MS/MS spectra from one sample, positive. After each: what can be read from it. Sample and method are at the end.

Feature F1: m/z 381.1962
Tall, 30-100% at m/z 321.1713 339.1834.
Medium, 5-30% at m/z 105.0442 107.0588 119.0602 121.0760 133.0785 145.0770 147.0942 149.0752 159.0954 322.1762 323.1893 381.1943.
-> By mass alone: 119.0602 C7H7N2+, 105.0442 C6H5N2+. RT 325 s.

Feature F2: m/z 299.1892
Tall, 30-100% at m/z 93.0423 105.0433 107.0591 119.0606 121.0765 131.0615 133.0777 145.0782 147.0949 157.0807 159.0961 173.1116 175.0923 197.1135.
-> No annotation. RT 325 s.

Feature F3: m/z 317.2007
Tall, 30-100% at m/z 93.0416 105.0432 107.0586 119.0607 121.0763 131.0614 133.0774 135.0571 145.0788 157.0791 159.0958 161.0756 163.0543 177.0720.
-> By mass alone: 119.0607 C7H7N2+. RT 325 s.

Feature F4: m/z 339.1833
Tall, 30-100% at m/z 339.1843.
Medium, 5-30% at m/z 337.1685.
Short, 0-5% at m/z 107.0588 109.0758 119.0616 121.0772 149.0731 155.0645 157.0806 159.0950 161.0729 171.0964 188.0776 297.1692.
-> By mass alone: 109.0758 C6H9N2+. RT 328 s.

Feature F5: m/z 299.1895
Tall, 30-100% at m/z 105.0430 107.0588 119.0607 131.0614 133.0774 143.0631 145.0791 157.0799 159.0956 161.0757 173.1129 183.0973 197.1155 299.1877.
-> Unassigned. RT 330 s.

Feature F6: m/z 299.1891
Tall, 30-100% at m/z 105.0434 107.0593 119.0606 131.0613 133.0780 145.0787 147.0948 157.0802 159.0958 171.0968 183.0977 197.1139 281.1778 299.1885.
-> Losses from the precursor: H2O to 281.1778. RT 331 s.

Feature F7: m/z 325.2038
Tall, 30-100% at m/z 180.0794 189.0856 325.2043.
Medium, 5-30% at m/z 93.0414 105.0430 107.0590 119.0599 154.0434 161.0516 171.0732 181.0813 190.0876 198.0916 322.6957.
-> By mass alone: 119.0599 C7H7N2+. RT 337 s.

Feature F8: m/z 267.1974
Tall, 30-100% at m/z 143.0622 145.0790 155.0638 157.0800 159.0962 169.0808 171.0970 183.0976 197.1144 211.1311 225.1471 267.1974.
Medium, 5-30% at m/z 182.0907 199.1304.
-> No confident match or formula. RT 339 s.

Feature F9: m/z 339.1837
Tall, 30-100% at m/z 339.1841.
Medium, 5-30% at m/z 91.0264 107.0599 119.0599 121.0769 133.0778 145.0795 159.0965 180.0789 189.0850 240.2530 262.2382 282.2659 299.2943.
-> By mass alone: 119.0599 C7H7N2+, 107.0599 C6H7N2+. RT 339 s.

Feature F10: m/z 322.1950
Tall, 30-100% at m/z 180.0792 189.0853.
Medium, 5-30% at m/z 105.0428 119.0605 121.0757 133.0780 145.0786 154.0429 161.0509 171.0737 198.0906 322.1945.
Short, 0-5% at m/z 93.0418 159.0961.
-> By mass alone: 119.0605 C7H7N2+. RT 340 s.

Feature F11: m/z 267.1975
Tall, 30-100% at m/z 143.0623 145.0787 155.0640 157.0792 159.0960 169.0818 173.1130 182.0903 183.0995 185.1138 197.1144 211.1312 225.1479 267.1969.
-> Unknown. RT 341 s.

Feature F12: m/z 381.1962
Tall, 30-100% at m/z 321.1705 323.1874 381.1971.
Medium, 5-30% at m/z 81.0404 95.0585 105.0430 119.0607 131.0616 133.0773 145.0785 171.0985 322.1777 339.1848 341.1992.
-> Losses from the precursor: C2H2O to 339.1848. By mass alone: 119.0607 C7H7N2+. RT 344 s.

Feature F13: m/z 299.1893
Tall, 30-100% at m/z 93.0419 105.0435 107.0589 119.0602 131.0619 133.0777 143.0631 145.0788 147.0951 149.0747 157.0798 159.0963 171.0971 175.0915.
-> No annotation. RT 344 s.

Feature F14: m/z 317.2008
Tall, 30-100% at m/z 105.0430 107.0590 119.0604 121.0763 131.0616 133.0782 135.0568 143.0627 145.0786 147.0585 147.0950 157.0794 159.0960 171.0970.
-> By mass alone: 119.0604 C7H7N2+. RT 346 s.

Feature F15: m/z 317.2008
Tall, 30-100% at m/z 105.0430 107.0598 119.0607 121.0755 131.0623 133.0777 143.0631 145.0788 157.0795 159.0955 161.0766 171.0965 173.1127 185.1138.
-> By mass alone: 119.0607 C7H7N2+, 107.0598 C6H7N2+. RT 348 s.

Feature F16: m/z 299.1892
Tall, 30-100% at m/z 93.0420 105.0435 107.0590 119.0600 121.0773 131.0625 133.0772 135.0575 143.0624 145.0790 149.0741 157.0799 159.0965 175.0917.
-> Unassigned. RT 348 s.

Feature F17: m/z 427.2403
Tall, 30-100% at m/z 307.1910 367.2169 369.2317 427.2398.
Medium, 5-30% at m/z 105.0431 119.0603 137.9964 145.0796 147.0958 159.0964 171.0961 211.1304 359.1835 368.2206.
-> By mass alone: 119.0603 C7H7N2+. RT 349 s.

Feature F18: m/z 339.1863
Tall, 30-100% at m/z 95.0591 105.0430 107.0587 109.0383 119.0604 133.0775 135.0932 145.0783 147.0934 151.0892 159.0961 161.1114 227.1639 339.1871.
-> By mass alone: 119.0604 C7H7N2+. RT 349 s.

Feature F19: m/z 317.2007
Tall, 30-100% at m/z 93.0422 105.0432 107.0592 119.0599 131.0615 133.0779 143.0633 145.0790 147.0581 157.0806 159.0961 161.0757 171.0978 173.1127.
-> By mass alone: 119.0599 C7H7N2+. RT 350 s.

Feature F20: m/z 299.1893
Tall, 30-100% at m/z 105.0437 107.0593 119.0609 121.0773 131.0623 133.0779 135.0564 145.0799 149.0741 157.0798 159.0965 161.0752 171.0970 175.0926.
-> Not annotated. RT 350 s.

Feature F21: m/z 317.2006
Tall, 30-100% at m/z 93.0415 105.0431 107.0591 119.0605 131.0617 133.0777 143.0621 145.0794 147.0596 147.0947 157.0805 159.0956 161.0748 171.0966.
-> By mass alone: 119.0605 C7H7N2+. RT 352 s.

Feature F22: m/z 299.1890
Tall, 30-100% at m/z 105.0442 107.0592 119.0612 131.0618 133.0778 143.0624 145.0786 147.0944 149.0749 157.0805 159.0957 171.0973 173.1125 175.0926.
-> No annotation. RT 354 s.

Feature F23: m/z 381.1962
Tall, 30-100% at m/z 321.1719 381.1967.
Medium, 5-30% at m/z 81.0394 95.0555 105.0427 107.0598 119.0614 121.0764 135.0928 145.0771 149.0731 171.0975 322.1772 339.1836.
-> No confident match or formula. RT 356 s.

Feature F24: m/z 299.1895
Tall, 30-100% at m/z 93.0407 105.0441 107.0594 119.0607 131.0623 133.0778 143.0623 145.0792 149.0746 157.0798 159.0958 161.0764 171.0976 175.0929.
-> No confident match or formula. RT 356 s.

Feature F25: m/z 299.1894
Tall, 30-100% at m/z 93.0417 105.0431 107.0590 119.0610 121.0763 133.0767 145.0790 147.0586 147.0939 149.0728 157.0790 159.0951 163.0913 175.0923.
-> Unknown. RT 358 s.

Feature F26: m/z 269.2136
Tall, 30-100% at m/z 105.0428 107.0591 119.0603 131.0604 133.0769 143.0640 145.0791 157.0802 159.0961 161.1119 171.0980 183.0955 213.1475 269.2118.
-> Not annotated. RT 358 s.

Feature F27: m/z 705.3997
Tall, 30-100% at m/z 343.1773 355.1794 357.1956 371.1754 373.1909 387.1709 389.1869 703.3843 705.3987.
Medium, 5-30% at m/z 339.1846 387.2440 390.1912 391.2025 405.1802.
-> Ranked ion formulas (unconfirmed): C34H61N2O11S+ (96% of fragment height). RT 359 s.

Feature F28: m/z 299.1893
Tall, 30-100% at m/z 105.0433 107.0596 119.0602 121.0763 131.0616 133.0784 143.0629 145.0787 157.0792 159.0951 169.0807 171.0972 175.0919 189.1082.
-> No confident match or formula. RT 359 s.

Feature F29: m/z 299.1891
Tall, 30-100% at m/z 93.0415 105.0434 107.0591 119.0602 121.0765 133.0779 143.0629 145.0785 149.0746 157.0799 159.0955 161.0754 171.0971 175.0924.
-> No confident match or formula. RT 361 s.

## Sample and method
Sample origin: Sarcophyton glaucum
MS platform: maXis
This injection: extract: dichloromethane-methanol (1:1); method: C18 reverse phase, ESI positive, maXis; material: soft coral, dried; setting: marine, 5-30 m depth
Project: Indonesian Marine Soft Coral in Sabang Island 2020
